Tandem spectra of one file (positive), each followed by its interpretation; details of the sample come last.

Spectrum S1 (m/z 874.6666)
184.072 5 (C5H15NO4P+)
652.595 17
776.589 28 (C50H81O4P+•)
787.663 8
802.630 5
835.593 2
835.661 100 (C50H92O7P+ (C2HN lost))
874.664 23 (C52H93NO7P+ precursor)
-> Ion C52H93NO7P+, likely [M+H]+ of C52H92NO7P; structure open. A better scan would help confirm this. Observed at 479 s.

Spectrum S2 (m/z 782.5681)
184.072 4
540.472 26
664.464 33 (C42H65O4P+•)
723.537 100 (C42H76O7P+ (C2H5NO lost))
764.550 3
782.562 14 (C44H81NO8P+ precursor)
-> Likely the lipid PC 36:4 (C44H80NO8P, [M+H]+). Observed at 322 s.

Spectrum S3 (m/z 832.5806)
184.073 19 (C5H15NO4P+)
780.550 23 (C44H79NO8P+ (C4H4 lost))
829.918 1
832.581 100 (C48H83NO8P+ precursor)
-> Ion C48H83NO8P+, likely [M+H]+ of C48H82NO8P; structure open. Observed at 369 s.

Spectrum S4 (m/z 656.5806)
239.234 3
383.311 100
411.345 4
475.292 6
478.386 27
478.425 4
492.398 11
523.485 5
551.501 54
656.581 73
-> Tentative composition C39H78NO6+. A better scan would help confirm this. Much of the strong signal is not assigned to this ion. Observed at 532 s.

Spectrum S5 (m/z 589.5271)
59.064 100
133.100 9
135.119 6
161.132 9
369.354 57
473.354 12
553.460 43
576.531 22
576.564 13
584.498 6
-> The ion is C37H69N2O3+. This ion alone may not settle the call. Much of the strong signal is not assigned to this ion. Observed at 496 s.

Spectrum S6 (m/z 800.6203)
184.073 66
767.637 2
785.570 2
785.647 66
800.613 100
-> Tentative composition C45H87NO8P+. A better scan would help confirm this. Observed at 443 s.

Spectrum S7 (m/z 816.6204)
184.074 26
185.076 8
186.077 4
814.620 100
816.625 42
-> Tentative composition C47H88NNaO6P+. This ion alone may not settle the call. Much of the strong signal is not assigned to this ion. Observed at 441 s.

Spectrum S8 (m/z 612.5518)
135.113 3
149.127 3
239.238 4 (C16H31O+)
265.249 2
313.271 91
339.288 91 (C21H39O3+)
577.517 100 (C37H69O4+ (H2O + NH3 lost))
595.540 7
612.549 43 (C37H74NO5+ precursor)
-> The ion is C37H74NO5+. Class: Glycerolipids. A better scan would help confirm this. Observed at 477 s.

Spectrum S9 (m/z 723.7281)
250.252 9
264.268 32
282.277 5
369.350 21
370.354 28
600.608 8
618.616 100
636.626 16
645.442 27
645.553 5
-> Candidate ion formulas, none certain: C46H95N2O3+ 0.16. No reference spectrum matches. Observed at 527 s.

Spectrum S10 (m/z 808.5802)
184.073 20 (C5H15NO4P+)
625.513 3
730.571 5
749.507 4
758.565 100 (C42H81NO8P+ (C4H2 lost))
808.581 54 (C46H83NO8P+ precursor)
-> Likely the lipid PC 38:5 (C46H82NO8P, [M+H]+). A better scan would help confirm this. Observed at 471 s.

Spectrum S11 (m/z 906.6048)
629.547 100 (C41H73O4+)
645.483 7 (C36H70O7P+)
769.476 7
810.594 4
828.548 53
889.576 12 (C47H86O13P+ (NH3 lost))
906.602 15 (C47H89NO13P+ precursor)
-> Tentative composition C47H89NO13P+. Observed at 362 s.

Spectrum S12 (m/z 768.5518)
184.073 42 (C5H15NO4P+)
756.550 100
768.550 42 (C43H79NO8P+ precursor)
-> Tentative composition C43H79NO8P+. Observed at 355 s.

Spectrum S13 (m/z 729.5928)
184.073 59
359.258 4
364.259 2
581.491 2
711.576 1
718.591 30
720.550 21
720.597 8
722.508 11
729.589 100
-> Tentative composition C41H82N2O6P+. A better scan would help confirm this. Observed at 381 s.

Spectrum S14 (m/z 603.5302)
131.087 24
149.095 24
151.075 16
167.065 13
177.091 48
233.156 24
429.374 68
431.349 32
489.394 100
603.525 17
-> Candidate ion formulas, none certain: C34H71N2O6+ 0.13. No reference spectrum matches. Observed at 347 s.

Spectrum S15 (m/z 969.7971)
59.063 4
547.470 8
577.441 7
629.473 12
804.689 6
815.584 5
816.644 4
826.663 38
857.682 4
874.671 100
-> Tentative composition C56H110N2O8P+. Observed at 502 s.

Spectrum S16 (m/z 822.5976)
184.073 44 (C5H15NO4P+)
808.582 75 (C46H83NO8P+ (CH2 lost))
822.597 100 (C47H85NO8P+ precursor)
-> Ion C47H85NO8P+, likely [M+H]+ of C47H84NO8P; structure open. Class: Glycerophospholipids. Observed at 405 s.

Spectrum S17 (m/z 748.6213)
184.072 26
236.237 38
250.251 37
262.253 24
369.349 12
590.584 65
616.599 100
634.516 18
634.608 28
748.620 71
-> Candidate ion formulas, none certain: C49H82NO4+ 0.52. Under C49H82NO4+: fragments: 634.516 C42H68NO3+, 616.599 C41H78NO2+, 590.584 C39H76NO2+, 369.349 C27H45+, 262.253 C18H32N+, 250.251 C17H32N+, 236.237 C16H30N+. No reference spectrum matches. Observed at 499 s.

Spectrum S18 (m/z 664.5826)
149.023 100 (C8H5O3+)
167.033 15 (C8H7O4+)
191.069 6 (C11H11O3+)
209.081 6 (C11H13O4+)
279.160 8 (C16H23O4+)
391.282 21
629.547 24 (C41H73O4+ (H2O + NH3 lost))
646.608 6
647.555 5
664.588 9 (C41H78NO5+ precursor)
-> Tentative composition C41H78NO5+. Observed at 493 s.

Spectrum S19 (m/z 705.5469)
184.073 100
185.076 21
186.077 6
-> Candidate ion formulas, none certain: C38H78N2O7P+ 0.13. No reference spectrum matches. Observed at 357 s.

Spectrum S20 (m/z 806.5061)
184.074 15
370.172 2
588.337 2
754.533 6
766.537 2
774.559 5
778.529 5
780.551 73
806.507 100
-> Tentative composition C48H69N3NaO6+. This ion alone may not settle the call. Observed at 340 s.

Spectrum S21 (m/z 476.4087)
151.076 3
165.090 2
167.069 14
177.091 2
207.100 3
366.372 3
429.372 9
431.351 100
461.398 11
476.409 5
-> Neutral losses: C2H7N to 431.351. Candidate ion formulas, none certain: C30H54NO3+ 0.79. The first would be C30H53NO3 as [M+H]+. Under C30H54NO3+: main product ions: 431.351 C28H47O3+, 429.372 C29H49O2+. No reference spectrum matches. Observed at 326 s.

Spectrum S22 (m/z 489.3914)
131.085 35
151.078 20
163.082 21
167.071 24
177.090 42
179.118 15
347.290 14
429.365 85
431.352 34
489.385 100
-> Formula: undetermined. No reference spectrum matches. Observed at 347 s.

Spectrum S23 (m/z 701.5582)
184.074 54 (C5H15NO4P+)
689.555 17
701.556 100 (C39H78N2O6P+ precursor)
-> Ion C39H78N2O6P+, likely [M+H]+ of C39H77N2O6P; structure open. Class: Sphingolipids. Observed at 337 s.

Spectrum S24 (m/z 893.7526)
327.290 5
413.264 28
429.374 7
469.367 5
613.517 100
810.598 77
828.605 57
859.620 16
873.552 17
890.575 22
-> Tentative composition C58H101O6+. This ion alone may not settle the call. Much of the strong signal is not assigned to this ion. Observed at 333 s.

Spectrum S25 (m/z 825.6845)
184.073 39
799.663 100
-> Tentative composition C48H94N2O6P+. A better scan would help confirm this. Observed at 473 s.

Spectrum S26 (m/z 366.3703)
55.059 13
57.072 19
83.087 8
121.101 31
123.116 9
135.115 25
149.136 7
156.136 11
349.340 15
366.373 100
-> The ion is C24H48NO+. A better scan would help confirm this. Observed at 326 s.

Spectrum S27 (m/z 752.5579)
184.074 10 (C5H15NO4P+)
307.298 1
361.273 33 (C23H37O3+)
392.292 19 (C20H43NO4P+)
484.280 3 (C25H43NO6P+)
579.531 4
611.537 11 (C41H71O3+)
734.547 1
746.603 44
752.556 100 (C43H79NO7P+ precursor)
-> The ion is C43H79NO7P+. Class: Glycerophospholipids. Observed at 442 s.

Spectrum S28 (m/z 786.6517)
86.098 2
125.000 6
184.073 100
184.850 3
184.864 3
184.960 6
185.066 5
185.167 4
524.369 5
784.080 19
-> A weak lead: SM 40:2;O2, C45H89N2O6P, [M+H]+. What was isolated is the M+1 isotope of that ion. Observed at 435 s.

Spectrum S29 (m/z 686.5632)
149.024 100 (C8H5O3+)
167.033 34 (C6H8NaO4+)
191.070 28 (C11H11O3+)
209.079 34 (C9H14NaO4+)
279.157 23 (C14H24NaO4+)
339.286 28 (C19H40NaO3+)
391.285 73
449.342 24
651.531 38
686.563 22 (C41H77NNaO5+ precursor)
-> Tentative composition C41H77NNaO5+. This ion alone may not settle the call. Observed at 470 s.

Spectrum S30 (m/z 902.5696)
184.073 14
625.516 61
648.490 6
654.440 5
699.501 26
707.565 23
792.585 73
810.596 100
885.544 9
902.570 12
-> Tentative composition C47H85NO13P+. A better scan would help confirm this. Observed at 325 s.

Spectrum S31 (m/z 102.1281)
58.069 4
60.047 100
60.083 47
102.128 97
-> Tentative composition C6H16N+. Much of the strong signal is not assigned to this ion. Observed at 495 s.

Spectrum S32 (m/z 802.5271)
184.073 23
219.173 1
597.482 1
619.466 13
743.459 13 (C41H69NaO8P+ (C3H9N lost))
780.550 45
781.554 1
802.534 100 (C44H78NNaO8P+ precursor)
-> Tentative composition C44H78NNaO8P+. This ion alone may not settle the call. Observed at 358 s.

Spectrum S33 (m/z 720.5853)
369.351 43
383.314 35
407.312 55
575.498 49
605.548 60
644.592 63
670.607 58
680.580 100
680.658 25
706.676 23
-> The ion is C45H79NNaO4+. This ion alone may not settle the call. Observed at 512 s.

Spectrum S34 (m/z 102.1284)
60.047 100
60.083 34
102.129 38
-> Tentative composition C6H16N+. Much of the strong signal is not assigned to this ion. Observed at 323 s.

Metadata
Organism or sample type: Homo sapiens
This injection: material: plasma
Study: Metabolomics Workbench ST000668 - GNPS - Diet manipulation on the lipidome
